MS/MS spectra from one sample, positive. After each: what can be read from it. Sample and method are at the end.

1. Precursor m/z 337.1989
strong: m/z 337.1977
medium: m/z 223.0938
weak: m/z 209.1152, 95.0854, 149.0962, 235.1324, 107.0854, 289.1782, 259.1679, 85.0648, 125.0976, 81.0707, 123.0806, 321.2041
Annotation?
The ion is C19H29O5+. A better scan would help confirm this. It comes off at 4.3 min.
Peak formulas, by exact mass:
  337.1977 = precursor
  289.1782 = C18H25O3+ (CH4O2 lost)
  259.1679 = C17H23O2+ (C2H6O3 lost)
  235.1324 = C14H19O3+
  107.0854 = C8H11+
  95.0854 = C7H11+
  85.0648 = C5H9O+
  81.0707 = C6H9+

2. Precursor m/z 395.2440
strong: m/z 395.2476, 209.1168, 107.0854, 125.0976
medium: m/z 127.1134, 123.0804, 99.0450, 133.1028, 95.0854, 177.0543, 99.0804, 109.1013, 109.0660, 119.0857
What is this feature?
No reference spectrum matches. Formula: undetermined. Small ions: 119.0857 C9H11+, 109.1013 C8H13+, 109.0660 C7H9O+, 107.0854 C8H11+, 99.0450 C5H7O2+, 95.0854 C7H11+. It comes off at 4.3 min.

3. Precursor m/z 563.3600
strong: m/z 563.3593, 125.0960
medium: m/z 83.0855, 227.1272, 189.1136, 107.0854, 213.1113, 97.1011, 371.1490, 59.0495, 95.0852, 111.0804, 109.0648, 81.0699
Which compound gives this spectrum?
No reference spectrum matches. Tentative formulas, best first: C32H51O8+ (95% of fragment height). Small ions: 107.0854 C8H11+, 97.1011 C7H13+, 95.0852 C7H11+, 83.0855 C6H11+, 81.0699 C6H9+, 59.0495 C3H7O+. It comes off at 4.3 min.

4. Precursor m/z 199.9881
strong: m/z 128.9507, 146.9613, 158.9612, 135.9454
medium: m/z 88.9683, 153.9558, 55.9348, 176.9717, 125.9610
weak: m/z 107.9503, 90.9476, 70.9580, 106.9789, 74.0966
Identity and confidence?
Likely inorganic or metal-containing ion. It comes off at 4.4 min.

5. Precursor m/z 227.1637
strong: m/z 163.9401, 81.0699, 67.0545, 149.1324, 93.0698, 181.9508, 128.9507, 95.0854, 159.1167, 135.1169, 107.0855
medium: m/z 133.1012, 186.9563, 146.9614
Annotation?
Ion C13H23O3+, likely [M+H]+ of C13H22O3; structure open. It comes off at 4.4 min.
Peak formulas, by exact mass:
  159.1167 = C12H15+ (CH8O3 lost)
  149.1324 = C11H17+ (C2H6O3 lost)
  135.1169 = C10H15+ (C3H8O3 lost)
  133.1012 = C10H13+ (C3H10O3 lost)
  107.0855 = C8H11+
  95.0854 = C7H11+
  93.0698 = C7H9+
  81.0699 = C6H9+
  67.0545 = C5H7+

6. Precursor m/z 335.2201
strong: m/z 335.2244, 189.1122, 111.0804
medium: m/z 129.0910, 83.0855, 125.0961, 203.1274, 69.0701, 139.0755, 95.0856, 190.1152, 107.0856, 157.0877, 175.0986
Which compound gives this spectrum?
Best ion formula, uncertain: C20H31O4+. It comes off at 4.4 min.
Peak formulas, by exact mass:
  335.2244 = precursor
  203.1274 = C10H19O4+
  189.1122 = C9H17O4+
  139.0755 = C8H11O2+
  129.0910 = C7H13O2+
  111.0804 = C7H11O+
  107.0856 = C8H11+
  95.0856 = C7H11+
  83.0855 = C6H11+
  69.0701 = C5H9+

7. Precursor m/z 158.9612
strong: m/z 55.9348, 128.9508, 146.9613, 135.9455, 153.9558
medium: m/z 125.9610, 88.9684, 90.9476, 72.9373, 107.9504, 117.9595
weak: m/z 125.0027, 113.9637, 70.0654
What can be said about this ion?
Likely inorganic or metal-containing ion. It comes off at 4.5 min.

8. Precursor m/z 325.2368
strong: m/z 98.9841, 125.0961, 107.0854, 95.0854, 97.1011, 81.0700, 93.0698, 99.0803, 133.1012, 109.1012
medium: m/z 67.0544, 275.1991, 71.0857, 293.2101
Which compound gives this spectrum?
Best ion formula, uncertain: C19H33O4+. It comes off at 4.5 min.
Peak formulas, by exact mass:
  293.2101 = C18H29O3+ (CH4O lost)
  275.1991 = C18H27O2+ (CH6O2 lost)
  133.1012 = C10H13+
  109.1012 = C8H13+
  107.0854 = C8H11+
  99.0803 = C6H11O+
  97.1011 = C7H13+
  95.0854 = C7H11+
  93.0698 = C7H9+
  81.0700 = C6H9+
  71.0857 = C5H11+
  67.0544 = C5H7+

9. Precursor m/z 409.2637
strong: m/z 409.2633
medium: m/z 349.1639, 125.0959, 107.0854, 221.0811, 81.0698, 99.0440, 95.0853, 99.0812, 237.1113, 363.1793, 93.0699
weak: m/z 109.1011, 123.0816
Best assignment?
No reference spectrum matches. Formula: undetermined. Small ions: 109.1011 C8H13+, 107.0854 C8H11+, 99.0812 C6H11O+, 95.0853 C7H11+, 93.0699 C7H9+, 81.0698 C6H9+. It comes off at 4.5 min.

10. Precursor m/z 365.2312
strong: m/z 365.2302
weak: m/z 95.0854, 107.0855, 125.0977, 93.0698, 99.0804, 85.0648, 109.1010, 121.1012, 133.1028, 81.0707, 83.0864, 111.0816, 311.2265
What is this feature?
Best ion formula, uncertain: C21H33O5+. It comes off at 4.5 min.
Peak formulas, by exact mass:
  365.2302 = precursor
  111.0816 = C7H11O+
  109.1010 = C8H13+
  107.0855 = C8H11+
  99.0804 = C6H11O+
  95.0854 = C7H11+
  93.0698 = C7H9+
  85.0648 = C5H9O+
  83.0864 = C6H11+
  81.0707 = C6H9+
Ranked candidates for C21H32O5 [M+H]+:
  Pteridic acid A, CCC1C=CC2(OC1C)OC(C(C)C=CC=CC(=O)O)C(C)C(O)C2C 0.08
  Mycinamicin IV aglycone, CCC1OC(=O)C=CC(C)C(O)C(C)CC(C)C(=O)C=CC=CC1CO 0.04
  something else 0.88

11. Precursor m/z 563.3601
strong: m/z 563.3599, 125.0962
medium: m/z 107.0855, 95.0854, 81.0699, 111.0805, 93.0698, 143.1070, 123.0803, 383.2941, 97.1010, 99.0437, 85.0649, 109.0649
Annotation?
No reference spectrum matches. Tentative formulas, best first: C32H51O8+ (100% of fragment height). Losses from the precursor: C6H12O6 to 383.2941. Small ions: 107.0855 C8H11+, 97.1010 C7H13+, 95.0854 C7H11+, 93.0698 C7H9+, 81.0699 C6H9+. It comes off at 4.5 min.

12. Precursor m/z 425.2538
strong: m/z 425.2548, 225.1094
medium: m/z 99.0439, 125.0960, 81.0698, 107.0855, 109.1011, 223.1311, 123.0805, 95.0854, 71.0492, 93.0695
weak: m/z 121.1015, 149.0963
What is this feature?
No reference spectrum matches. Formula: undetermined. Small ions: 109.1011 C8H13+, 107.0855 C8H11+, 95.0854 C7H11+, 93.0695 C7H9+, 81.0698 C6H9+. It comes off at 4.5 min.

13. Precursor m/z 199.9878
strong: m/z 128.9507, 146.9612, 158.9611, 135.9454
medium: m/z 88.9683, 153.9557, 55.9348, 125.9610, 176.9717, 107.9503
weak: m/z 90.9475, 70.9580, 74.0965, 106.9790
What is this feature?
Likely inorganic or metal-containing ion. It comes off at 4.6 min.

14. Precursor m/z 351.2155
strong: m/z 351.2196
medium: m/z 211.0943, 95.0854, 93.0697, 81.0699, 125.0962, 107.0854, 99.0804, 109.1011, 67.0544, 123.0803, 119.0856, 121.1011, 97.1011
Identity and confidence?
Best ion formula, uncertain: C20H31O5+. It comes off at 4.6 min.
Peak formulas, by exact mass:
  351.2196 = precursor
  119.0856 = C9H11+
  109.1011 = C8H13+
  107.0854 = C8H11+
  99.0804 = C6H11O+
  97.1011 = C7H13+
  95.0854 = C7H11+
  93.0697 = C7H9+
  81.0699 = C6H9+
  67.0544 = C5H7+

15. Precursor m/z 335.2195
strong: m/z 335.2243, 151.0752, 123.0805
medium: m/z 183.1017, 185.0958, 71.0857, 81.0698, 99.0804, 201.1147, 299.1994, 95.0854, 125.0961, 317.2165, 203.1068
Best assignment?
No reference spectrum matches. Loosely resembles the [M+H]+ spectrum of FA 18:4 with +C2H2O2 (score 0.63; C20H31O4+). Formula: undetermined. Losses from the precursor: 2 H2O to 299.1994. Small ions: 95.0854 C7H11+, 81.0698 C6H9+, 71.0857 C5H11+. It comes off at 4.7 min.

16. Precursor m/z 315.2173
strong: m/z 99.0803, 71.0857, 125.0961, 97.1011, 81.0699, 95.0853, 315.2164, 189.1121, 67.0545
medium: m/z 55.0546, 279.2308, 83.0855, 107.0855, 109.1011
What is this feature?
Ion C17H31O5+, likely [M+H]+ of C17H30O5; structure open. A better scan would help confirm this. It comes off at 4.7 min.
Peak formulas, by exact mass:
  315.2164 = precursor
  189.1121 = C9H17O4+
  109.1011 = C8H13+
  107.0855 = C8H11+
  99.0803 = C6H11O+
  97.1011 = C7H13+
  95.0853 = C7H11+
  83.0855 = C6H11+
  81.0699 = C6H9+
  71.0857 = C5H11+
  67.0545 = C5H7+
  55.0546 = C4H7+

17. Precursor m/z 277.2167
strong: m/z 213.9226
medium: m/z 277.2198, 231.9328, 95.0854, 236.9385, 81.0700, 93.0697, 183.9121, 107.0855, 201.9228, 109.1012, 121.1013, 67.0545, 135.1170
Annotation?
The ion is C18H29O2+. Some main peaks are unassigned, so the spectrum may be mixed. It comes off at 4.7 min.

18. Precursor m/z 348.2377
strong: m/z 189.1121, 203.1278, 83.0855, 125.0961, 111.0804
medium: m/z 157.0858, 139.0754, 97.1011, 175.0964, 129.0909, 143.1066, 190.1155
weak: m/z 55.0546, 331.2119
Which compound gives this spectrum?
Ion C17H34NO6+, likely [M+NH4]+ of C17H30O6; structure open. Class: Fatty Acyls. It comes off at 4.8 min.
Peak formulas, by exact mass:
  331.2119 = C17H31O6+ (NH3 lost)
  203.1278 = C10H19O4+
  189.1121 = C9H17O4+
  175.0964 = C8H15O4+
  157.0858 = C8H13O3+
  143.1066 = C8H15O2+
  139.0754 = C8H11O2+
  129.0909 = C7H13O2+
  111.0804 = C7H11O+
  97.1011 = C7H13+
  83.0855 = C6H11+
  55.0546 = C4H7+
Ranked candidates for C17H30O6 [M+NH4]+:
  O=C(O)CCCCCCCOC(=O)CCCCCCCC(=O)O (in silico) 0.11
  something else 0.89

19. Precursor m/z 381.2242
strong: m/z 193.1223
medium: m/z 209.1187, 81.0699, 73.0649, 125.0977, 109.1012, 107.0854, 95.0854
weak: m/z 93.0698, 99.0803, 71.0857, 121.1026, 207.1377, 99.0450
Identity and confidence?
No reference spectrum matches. Tentative formulas, best first: C21H33O6+ (79% of fragment height). Small ions: 109.1012 C8H13+, 107.0854 C8H11+, 99.0450 C5H7O2+, 95.0854 C7H11+, 93.0698 C7H9+, 81.0699 C6H9+, 71.0857 C5H11+. It comes off at 4.9 min.

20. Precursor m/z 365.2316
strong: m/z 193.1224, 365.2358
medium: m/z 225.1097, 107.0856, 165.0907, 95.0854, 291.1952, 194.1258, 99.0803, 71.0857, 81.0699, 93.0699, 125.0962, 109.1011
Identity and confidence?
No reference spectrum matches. Formula: undetermined. Small ions: 109.1011 C8H13+, 107.0856 C8H11+, 95.0854 C7H11+, 93.0699 C7H9+, 81.0699 C6H9+, 71.0857 C5H11+. It comes off at 4.9 min.

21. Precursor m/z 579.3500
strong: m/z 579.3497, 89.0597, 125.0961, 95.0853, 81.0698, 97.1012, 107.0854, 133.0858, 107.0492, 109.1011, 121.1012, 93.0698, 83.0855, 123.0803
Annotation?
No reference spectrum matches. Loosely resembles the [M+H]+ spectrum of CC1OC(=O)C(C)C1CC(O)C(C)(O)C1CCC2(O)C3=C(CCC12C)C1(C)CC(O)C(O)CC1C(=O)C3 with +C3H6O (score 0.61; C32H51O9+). Tentative formulas, best first: C32H51O9+ (96% of fragment height). Small ions: 109.1011 C8H13+, 107.0854 C8H11+, 97.1012 C7H13+, 95.0853 C7H11+, 93.0698 C7H9+, 89.0597 C4H9O2+, 83.0855 C6H11+, 81.0698 C6H9+. Often a marker: 89.0597 (polyethylene glycol unit); isomers are possible. It comes off at 5.0 min.

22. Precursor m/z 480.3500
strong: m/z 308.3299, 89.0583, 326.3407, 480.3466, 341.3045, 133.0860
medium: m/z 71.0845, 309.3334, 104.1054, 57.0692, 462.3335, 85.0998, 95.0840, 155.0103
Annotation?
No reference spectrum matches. Formula: undetermined. Small ions: 85.0998 C6H13+, 71.0845 C5H11+, 57.0692 C4H9+. It comes off at 5.5 min.

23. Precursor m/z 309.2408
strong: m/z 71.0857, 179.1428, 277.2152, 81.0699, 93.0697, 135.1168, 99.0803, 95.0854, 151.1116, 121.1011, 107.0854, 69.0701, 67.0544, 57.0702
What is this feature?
Tentatively the lipid FA 18:3;O methyl ester (C19H32O3, [M+H]+). It comes off at 5.5 min.
Peak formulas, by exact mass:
  277.2152 = C18H29O2+ (CH4O lost)
  179.1428 = C12H19O+
  151.1116 = C10H15O+
  135.1168 = C10H15+
  107.0854 = C8H11+
  99.0803 = C6H11O+
  95.0854 = C7H11+
  93.0697 = C7H9+
  81.0699 = C6H9+
  71.0857 = C5H11+
  69.0701 = C5H9+
  67.0544 = C5H7+
  57.0702 = C4H9+

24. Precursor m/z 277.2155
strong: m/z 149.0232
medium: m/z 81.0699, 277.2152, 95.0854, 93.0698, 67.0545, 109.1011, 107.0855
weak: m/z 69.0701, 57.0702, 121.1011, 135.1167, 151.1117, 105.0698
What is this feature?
The ion is C18H29O2+. Possibly formed in the source. It comes off at 5.5 min.

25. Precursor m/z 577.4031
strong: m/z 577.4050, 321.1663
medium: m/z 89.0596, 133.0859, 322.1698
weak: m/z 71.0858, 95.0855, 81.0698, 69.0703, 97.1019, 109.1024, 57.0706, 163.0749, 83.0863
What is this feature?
Ion C32H58NaO7+, likely [M+Na]+ of C32H58O7; structure open. A better scan would help confirm this. It comes off at 5.9 min.
Peak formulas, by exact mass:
  577.4050 = precursor
  321.1663 = C16H26NaO5+
  163.0749 = C10H11O2+
  109.1024 = C8H13+
  97.1019 = C7H13+
  95.0855 = C7H11+
  83.0863 = C6H11+
  81.0698 = C6H9+
  71.0858 = C5H11+
  69.0703 = C5H9+
  57.0706 = C4H9+

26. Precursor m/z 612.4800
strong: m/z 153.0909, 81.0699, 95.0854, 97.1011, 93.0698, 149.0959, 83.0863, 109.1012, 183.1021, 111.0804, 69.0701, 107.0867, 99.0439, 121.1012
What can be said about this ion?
Best ion formula, uncertain: C35H66NO7+. It comes off at 5.9 min.
Peak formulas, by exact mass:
  183.1021 = C10H15O3+
  153.0909 = C9H13O2+
  111.0804 = C7H11O+
  109.1012 = C8H13+
  107.0867 = C8H11+
  99.0439 = C5H7O2+
  97.1011 = C7H13+
  95.0854 = C7H11+
  93.0698 = C7H9+
  83.0863 = C6H11+
  81.0699 = C6H9+
  69.0701 = C5H9+

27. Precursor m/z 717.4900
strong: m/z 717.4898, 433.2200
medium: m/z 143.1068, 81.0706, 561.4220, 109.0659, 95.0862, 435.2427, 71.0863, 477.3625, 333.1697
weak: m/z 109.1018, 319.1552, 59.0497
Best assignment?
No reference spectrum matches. Formula: undetermined. Small ions: 109.1018 C8H13+, 109.0659 C7H9O+, 95.0862 C7H11+, 81.0706 C6H9+, 71.0863 C5H11+, 59.0497 C3H7O+. It comes off at 6.0 min.

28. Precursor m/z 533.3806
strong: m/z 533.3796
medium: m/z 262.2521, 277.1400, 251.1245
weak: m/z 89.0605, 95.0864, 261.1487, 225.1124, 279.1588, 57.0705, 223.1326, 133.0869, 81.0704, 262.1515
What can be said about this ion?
Ion C30H54NaO6+, likely [M+Na]+ of C30H54O6; structure open. Another ion of the same compound would help confirm this. It comes off at 6.0 min.
Peak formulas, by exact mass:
  533.3796 = precursor
  277.1400 = C14H22NaO4+
  261.1487 = C16H21O3+
  251.1245 = C12H20NaO4+
  225.1124 = C12H17O4+
  223.1326 = C13H19O3+
  95.0864 = C7H11+
  81.0704 = C6H9+
  57.0705 = C4H9+

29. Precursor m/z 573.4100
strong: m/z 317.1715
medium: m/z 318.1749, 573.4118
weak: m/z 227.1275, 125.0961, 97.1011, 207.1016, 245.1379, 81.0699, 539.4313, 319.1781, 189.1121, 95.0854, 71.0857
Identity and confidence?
Ion C33H58NaO6+, likely [M+Na]+ of C33H58O6; structure open. It comes off at 6.0 min.
Peak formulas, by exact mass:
  573.4118 = precursor
  317.1715 = C17H26NaO4+
  227.1275 = C12H19O4+

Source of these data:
Organism or sample type: Homo sapiens
Instrument: Q Exactive
Preparation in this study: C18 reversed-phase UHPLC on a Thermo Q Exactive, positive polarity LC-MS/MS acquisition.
Material: feces
Method: C18 RP-UHPLC, positive mode, Q Exactive
Title: ONR HumanStudy
